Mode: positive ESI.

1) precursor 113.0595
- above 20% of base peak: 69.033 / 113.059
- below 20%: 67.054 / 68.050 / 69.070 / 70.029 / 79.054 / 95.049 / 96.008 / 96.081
Tentatively (Hydroxyethyl)methacrylate, C=C(C)C(=O)OCCO (C6H10O3, [M+H-H2O]+). Elutes at 3.7 min.
Peaks:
  67.054: C5H7+ (CH2O2 lost)
  69.033: C4H5O+ (C2H4O lost)
  69.070: C5H9+ (CO2 lost)
  95.049: C6H7O+ (H2O lost)
  113.059: C6H9O2+ (precursor)
Ranked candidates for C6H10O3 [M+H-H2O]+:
  (Hydroxyethyl)methacrylate, C=C(C)C(=O)OCCO, p=0.67
  something else, p=0.33

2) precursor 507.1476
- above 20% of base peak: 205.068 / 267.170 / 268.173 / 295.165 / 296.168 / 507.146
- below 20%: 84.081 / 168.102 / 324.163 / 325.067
C22H28NaO12+; most likely C22H28O12 as [M+Na]+. No structure assigned. Elutes at 3.7 min.

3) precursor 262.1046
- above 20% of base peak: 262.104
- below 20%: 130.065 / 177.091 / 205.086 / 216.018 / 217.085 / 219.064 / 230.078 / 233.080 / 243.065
C12H17NNaO4+; most likely C12H17NO4 as [M+Na]+. No structure assigned. A better scan would help confirm this. Elutes at 3.7 min.
Peaks:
  130.065: C9H8N+
  177.091: C11H13O2+ (CH4NNaO2 lost)
  205.086: C12H13O3+ (H4NNaO lost)
  230.078: C11H13NNaO3+ (CH4O lost)
  262.104: C12H17NNaO4+ (precursor)
Ranked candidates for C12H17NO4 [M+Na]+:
  Dihydroisoflavipucine, Cc1cc2c(c(=O)[nH]1)OC(C(O)CC(C)C)O2, p=0.14
  something else, p=0.86

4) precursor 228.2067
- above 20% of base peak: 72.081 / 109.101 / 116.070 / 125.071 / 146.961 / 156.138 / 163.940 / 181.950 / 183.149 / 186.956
The ion is C12H26N3O+. A better scan would help confirm this. Elutes at 3.7 min.
Peaks:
  72.081: C4H10N+
  109.101: C8H13+
  125.071: C6H9N2O+
  156.138: C9H18NO+ (C3H8N2 lost)
  183.149: C10H19N2O+ (C2H7N lost)

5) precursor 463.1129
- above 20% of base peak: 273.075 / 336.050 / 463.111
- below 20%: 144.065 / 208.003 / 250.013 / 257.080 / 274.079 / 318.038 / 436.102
Candidate ion formulas, none certain: C24H19N2O8+ (score 0.56, explains 92%). Under C24H19N2O8+: main product ions: 436.102 C23H18NO8+, 336.050 C18H10NO6+, 273.075 C15H13O5+, 257.080 C15H13O4+, 144.065 C6H10NO3+. Neutral losses: HCN to 436.102. Elutes at 3.7 min.

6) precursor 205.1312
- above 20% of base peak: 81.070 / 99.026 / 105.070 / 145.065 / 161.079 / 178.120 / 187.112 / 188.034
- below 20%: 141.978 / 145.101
Neutral losses: HCN to 178.120. Low-mass fragments fit 81.070 C6H9+. Elutes at 3.7 min.

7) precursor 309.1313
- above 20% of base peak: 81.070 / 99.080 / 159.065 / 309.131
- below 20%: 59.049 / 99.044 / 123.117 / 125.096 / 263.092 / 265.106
Low-mass fragments fit 159.065 C7H11O4+, 125.096 C8H13O+, 123.117 C9H15+, 99.080 C6H11O+, 99.044 C5H7O2+, 81.070 C6H9+, 59.049 C3H7O+. Elutes at 3.7 min.

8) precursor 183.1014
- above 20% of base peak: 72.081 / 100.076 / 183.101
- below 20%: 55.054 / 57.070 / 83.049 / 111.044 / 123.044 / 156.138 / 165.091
The ion is C10H15O3+. Elutes at 3.7 min.

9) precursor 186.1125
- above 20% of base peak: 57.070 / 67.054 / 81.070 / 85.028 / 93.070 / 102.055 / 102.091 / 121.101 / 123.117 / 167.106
C9H16NO3+; most likely C9H15NO3 as [M+H]+. No structure assigned. Elutes at 3.8 min.
Peaks:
  57.070: C4H9+
  67.054: C5H7+
  81.070: C6H9+
  85.028: C4H5O2+
  93.070: C7H9+ (C2H7NO3 lost)
  102.055: C4H8NO2+ (C5H8O lost)
  102.091: C5H12NO+ (C4H4O2 lost)
Ranked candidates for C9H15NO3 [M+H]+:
  CC(=O)CC(=O)NC(=O)CC(C)C (in silico), p=0.07
  2-methyl-N-(3-oxobutanoyl)butanamide, CCC(C)C(=O)NC(=O)CC(C)=O, p=0.06
  N-(3-oxobutanoyl)pentanamide, CCCCC(=O)NC(=O)CC(C)=O, p=0.04
  something else, p=0.83

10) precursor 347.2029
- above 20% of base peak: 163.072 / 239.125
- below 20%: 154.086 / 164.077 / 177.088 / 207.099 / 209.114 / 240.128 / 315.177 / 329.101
Tentatively COCNc1nc(N(COC)COC)nc(N(COC)COC)n1 (C13H26N6O5, [M+H]+). Class: Triazines. Elutes at 3.8 min.
Peaks:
  163.072: C6H7N6+
  177.088: C7H9N6+
Ranked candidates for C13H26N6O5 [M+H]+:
  COCNc1nc(N(COC)COC)nc(N(COC)COC)n1, p=0.69
  something else, p=0.31

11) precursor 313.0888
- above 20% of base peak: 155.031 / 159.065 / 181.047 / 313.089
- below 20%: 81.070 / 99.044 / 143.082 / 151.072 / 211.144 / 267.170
Candidate ion formulas, none certain: C10H13N6O6+ (score 0.42, explains 71%). Neutral losses: C5H8O4 to 181.047. Low-mass fragments fit 159.065 C7H11O4+, 143.082 C6H11N2O2+, 99.044 C5H7O2+, 81.070 C6H9+. Elutes at 3.8 min.

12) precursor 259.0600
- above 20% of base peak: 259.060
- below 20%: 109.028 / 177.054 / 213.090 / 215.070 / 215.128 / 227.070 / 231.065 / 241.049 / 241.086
Best ion formula, uncertain: C14H11O5+. Elutes at 3.8 min.
Peaks:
  109.028: C6H5O2+
  177.054: C10H9O3+ (C4H2O2 lost)
  215.070: C13H11O3+ (CO2 lost)
  231.065: C13H11O4+ (CO lost)
  241.049: C14H9O4+ (H2O lost)
  259.060: C14H11O5+ (precursor)

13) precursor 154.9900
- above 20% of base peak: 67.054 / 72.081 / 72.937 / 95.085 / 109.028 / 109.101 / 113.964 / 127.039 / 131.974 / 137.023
Reads as iron adduct ion (FeC4H7N2O+). Elutes at 3.8 min.

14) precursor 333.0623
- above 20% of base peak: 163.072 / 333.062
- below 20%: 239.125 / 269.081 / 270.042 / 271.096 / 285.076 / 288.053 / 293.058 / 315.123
Reads as metal adduct ion. Elutes at 3.8 min.

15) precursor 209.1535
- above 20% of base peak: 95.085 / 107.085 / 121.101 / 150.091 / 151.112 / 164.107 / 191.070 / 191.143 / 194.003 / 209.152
C13H21O2+; most likely C13H20O2 as [M+H]+. No structure assigned. Elutes at 3.8 min.
Peaks:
  95.085: C7H11+
  107.085: C8H11+
  151.112: C10H15O+ (C3H6O lost)
  191.143: C13H19O+ (H2O lost)
  209.152: C13H21O2+ (precursor)
Ranked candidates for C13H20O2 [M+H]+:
  CC(=O)C=CC12OC1(C)CCCC2(C)C, p=0.10
  3,3,5-trimethyl-4-[(E)-3-oxobut-1-enyl]cyclohexan-1-one, CC(=O)C=CC1C(C)CC(=O)CC1(C)C, p=0.06
  something else, p=0.84

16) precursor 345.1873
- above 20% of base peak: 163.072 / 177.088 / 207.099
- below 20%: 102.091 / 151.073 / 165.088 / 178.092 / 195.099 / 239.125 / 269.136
Not annotated. Elutes at 3.8 min.

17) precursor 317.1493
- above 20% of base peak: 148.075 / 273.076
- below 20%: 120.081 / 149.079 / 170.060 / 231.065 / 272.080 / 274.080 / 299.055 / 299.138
Best ion formula, uncertain: C17H21N2O4+. Elutes at 3.9 min.
Peaks:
  120.081: C8H10N+
  148.075: C9H10NO+
  170.060: C11H8NO+
  231.065: C13H11O4+ (C4H10N2 lost)
  299.138: C17H19N2O3+ (H2O lost)

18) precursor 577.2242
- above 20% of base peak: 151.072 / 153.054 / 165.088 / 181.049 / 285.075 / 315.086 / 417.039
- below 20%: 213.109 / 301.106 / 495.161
Best ion formula, uncertain: C24H42KO13+. This ion alone may not settle the call. Elutes at 3.9 min.
Peaks:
  153.054: C8H9O3+
  181.049: C9H9O4+
  285.075: C16H13O5+
  301.106: C17H17O5+
  315.086: C17H15O6+
  495.161: C22H32KO10+ (C2H10O3 lost)

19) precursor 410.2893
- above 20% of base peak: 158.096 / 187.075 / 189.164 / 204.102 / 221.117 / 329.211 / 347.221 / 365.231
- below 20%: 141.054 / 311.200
Best ion formula, uncertain: C23H40NO5+. Elutes at 3.9 min.
Peaks:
  141.054: C7H9O3+
  158.096: C11H12N+
  187.075: C12H11O2+
  189.164: C14H21+
  204.102: C12H14NO2+
  221.117: C13H17O3+
  311.200: C21H27O2+ (C2H13NO3 lost)
  329.211: C21H29O3+ (C2H11NO2 lost)
  347.221: C21H31O4+ (C2H9NO lost)
  365.231: C21H33O5+ (C2H7N lost)

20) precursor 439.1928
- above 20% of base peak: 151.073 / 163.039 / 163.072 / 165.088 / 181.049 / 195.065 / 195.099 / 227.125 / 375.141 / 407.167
Candidate ion formulas, none certain: C20H32NaO9+ (score 0.21, explains 93%). Neutral losses: CH4O to 407.167. Elutes at 3.9 min.

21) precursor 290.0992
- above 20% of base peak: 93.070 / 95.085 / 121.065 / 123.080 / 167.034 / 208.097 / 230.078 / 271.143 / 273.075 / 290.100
Best ion formula, uncertain: C13H17NNaO5+. Elutes at 3.9 min.
Peaks:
  93.070: C7H9+
  95.085: C7H11+
  121.065: C8H9O+
  123.080: C8H11O+
  167.034: C8H7O4+
  208.097: C11H14NO3+ (C2H3NaO2 lost)
  230.078: C11H13NNaO3+ (C2H4O2 lost)
  290.100: C13H17NNaO5+ (precursor)

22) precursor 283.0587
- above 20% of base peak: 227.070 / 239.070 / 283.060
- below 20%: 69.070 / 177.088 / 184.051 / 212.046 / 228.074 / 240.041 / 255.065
Candidate ion formulas, none certain: C8H15N2O7S+ (score 0.50, explains 80%); C16H11O5+ (score 0.16, explains 72%). Under C8H15N2O7S+: peaks explained: 255.065 C7H15N2O6S+, 239.070 C7H15N2O5S+, 227.070 C6H15N2O5S+, 69.070 C5H9+. Neutral losses: CO to 255.065, CO2 to 239.070. Elutes at 3.9 min.

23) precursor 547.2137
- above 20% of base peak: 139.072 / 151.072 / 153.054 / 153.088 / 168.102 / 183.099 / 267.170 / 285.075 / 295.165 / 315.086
Low-mass fragments fit 153.054 C8H9O3+. Elutes at 3.9 min.

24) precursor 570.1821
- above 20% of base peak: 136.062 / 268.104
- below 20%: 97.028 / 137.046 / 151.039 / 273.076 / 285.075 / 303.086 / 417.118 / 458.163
Candidate ion formulas, none certain: C26H28N5O10+ (score 0.35, explains 100%). Low-mass fragments fit 136.062 C5H6N5+. Possible markers: 136.062 (protonated adenine). Elutes at 3.9 min.

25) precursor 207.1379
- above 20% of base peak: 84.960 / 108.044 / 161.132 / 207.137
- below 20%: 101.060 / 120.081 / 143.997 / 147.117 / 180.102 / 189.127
Neutral losses: H2O to 189.127, CH2O2 to 161.132, C2H4O2 to 147.117. Low-mass fragments fit 161.132 C12H17+, 147.117 C11H15+, 101.060 C5H9O2+. Elutes at 4.0 min.

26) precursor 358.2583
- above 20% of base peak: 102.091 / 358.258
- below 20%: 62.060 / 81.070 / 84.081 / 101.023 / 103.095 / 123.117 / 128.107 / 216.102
Best ion formula, uncertain: C19H36NO5+. Elutes at 4.0 min.
Peaks:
  62.060: C2H8NO+
  81.070: C6H9+
  101.023: C4H5O3+
  102.091: C5H12NO+
  123.117: C9H15+
  128.107: C7H14NO+
  358.258: C19H36NO5+ (precursor)
Ranked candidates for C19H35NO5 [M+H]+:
  CCCCOC(=O)CCC(=O)OC1CC(C)(C)N(CCO)C(C)(C)C1 (in silico), p=0.12
  something else, p=0.88

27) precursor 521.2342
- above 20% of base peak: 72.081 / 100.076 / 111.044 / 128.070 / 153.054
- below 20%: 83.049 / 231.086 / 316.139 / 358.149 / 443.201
C22H37N2O12+; most likely C22H36N2O12 as [M+H]+. No structure assigned. Class: Carboxylic acids and derivatives. Elutes at 4.0 min.
Peaks:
  72.081: C4H10N+
  83.049: C5H7O+
  100.076: C5H10NO+
  111.044: C6H7O2+
  128.070: C6H10NO2+
  153.054: C8H9O3+
  231.086: C10H15O6+
  316.139: C14H22NO7+
  358.149: C16H24NO8+
  443.201: C20H31N2O9+ (C2H6O3 lost)

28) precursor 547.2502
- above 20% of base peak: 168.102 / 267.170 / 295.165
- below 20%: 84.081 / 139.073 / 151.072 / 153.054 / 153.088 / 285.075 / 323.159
Low-mass fragments fit 153.054 C8H9O3+, 84.081 C5H10N+. Elutes at 4.0 min.

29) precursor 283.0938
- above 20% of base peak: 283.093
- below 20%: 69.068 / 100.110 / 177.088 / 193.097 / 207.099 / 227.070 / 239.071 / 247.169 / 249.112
C15H16NaO4+; most likely C15H16O4 as [M+Na]+. No structure assigned. Elutes at 4.0 min.

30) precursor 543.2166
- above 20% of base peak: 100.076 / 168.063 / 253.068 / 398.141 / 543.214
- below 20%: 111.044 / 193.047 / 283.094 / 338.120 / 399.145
Low-mass fragments fit 111.044 C6H7O2+, 100.076 C5H10NO+. Elutes at 4.0 min.

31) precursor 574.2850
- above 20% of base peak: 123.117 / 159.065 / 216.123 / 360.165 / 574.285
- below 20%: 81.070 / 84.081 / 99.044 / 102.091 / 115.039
Best ion formula, uncertain: C27H44NO12+. Elutes at 4.0 min.
Peaks:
  81.070: C6H9+
  84.081: C5H10N+
  99.044: C5H7O2+
  102.091: C5H12NO+
  115.039: C5H7O3+
  123.117: C9H15+
  159.065: C7H11O4+
  216.123: C10H18NO4+
  360.165: C16H26NO8+
  574.285: C27H44NO12+ (precursor)

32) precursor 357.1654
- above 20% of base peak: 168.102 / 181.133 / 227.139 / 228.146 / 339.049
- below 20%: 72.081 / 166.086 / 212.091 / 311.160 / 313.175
Best ion formula, uncertain: C16H25N2O7+. Elutes at 4.0 min.
Peaks:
  72.081: C4H10N+
  166.086: C9H12NO2+
  168.102: C9H14NO2+
  181.133: C10H17N2O+
  212.091: C10H14NO4+
  227.139: C11H19N2O3+
  311.160: C15H23N2O5+ (CH2O2 lost)
  313.175: C15H25N2O5+ (CO2 lost)

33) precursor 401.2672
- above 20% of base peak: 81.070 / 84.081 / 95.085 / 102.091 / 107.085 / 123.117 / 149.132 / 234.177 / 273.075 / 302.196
Low-mass fragments fit 149.132 C11H17+, 123.117 C9H15+, 107.085 C8H11+, 102.091 C5H12NO+, 95.085 C7H11+, 84.081 C5H10N+, 81.070 C6H9+. Possible markers: 84.081 (lysine or pipecolate immonium). Elutes at 4.0 min.

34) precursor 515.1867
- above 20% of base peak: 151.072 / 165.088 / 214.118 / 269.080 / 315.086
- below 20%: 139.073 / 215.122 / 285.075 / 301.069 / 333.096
No annotation. Elutes at 4.1 min.

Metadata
Source: Alternaria
Acquired on: Q Exactive
Study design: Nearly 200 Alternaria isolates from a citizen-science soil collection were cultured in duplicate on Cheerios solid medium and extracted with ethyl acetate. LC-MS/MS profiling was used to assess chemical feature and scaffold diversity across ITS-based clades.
Material: fungal culture extract
Method: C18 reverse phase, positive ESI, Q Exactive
Extract: ethyl acetate
Time: 3 weeks
Title: Chemical and Genetic Fungal Diversity
Keywords: LCMS, ALTERNARIA
Repository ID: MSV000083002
